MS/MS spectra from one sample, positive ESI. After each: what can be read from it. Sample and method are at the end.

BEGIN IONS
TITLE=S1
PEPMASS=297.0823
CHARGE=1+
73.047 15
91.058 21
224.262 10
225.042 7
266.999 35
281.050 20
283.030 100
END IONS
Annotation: Reads as iron adduct ion (FeC10H25O4S+). Estimated probability 0.68. Elutes at 4.6 min.

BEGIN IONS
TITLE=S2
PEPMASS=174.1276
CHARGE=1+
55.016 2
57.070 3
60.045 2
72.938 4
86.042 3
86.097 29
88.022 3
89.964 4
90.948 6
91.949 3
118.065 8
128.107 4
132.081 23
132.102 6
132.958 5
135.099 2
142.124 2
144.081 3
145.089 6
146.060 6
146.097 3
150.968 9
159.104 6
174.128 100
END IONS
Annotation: [M+H]+ of C12H15N; best candidate, uncertain: 2,2,4-Trimethyl-1,2-dihydroquinoline, CC1=CC(C)(C)Nc2ccccc21. A better scan would help confirm this. Estimated probability 0.65. Elutes at 4.6 min.
Chance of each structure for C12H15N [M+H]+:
2,2,4-Trimethyl-1,2-dihydroquinoline, CC1=CC(C)(C)Nc2ccccc21 (65%)
not listed (35%)
Peaks:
57.070 C4H9+
86.097 C5H12N+ (loss of C7H4)
118.065 C8H8N+ (loss of C4H8)
132.081 C9H10N+ (loss of C3H6)
144.081 C10H10N+ (loss of C2H6)
145.089 C10H11N+•
146.097 C10H12N+ (loss of C2H4)
159.104 C11H13N+•
174.128 C12H16N+ (precursor)

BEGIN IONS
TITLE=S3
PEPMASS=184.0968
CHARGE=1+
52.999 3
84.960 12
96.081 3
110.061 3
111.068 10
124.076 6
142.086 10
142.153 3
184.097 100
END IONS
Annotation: Tentative composition C9H14NO3+. Estimated probability 0.53. Elutes at 4.7 min.
Peaks:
96.081 C6H10N+ (loss of C3H4O3)
110.061 C6H8NO+ (loss of C3H6O2)
124.076 C7H10NO+ (loss of C2H4O2)
142.086 C7H12NO2+ (loss of C2H2O)
184.097 C9H14NO3+ (precursor)

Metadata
Organism or sample type: Botrytis cinerea
Mass spectrometer: Q Exactive HF
Method: native metabolomics, Q Exactive HF
Treatment: monoculture
Title: 20220712- Native metabolomics
MassIVE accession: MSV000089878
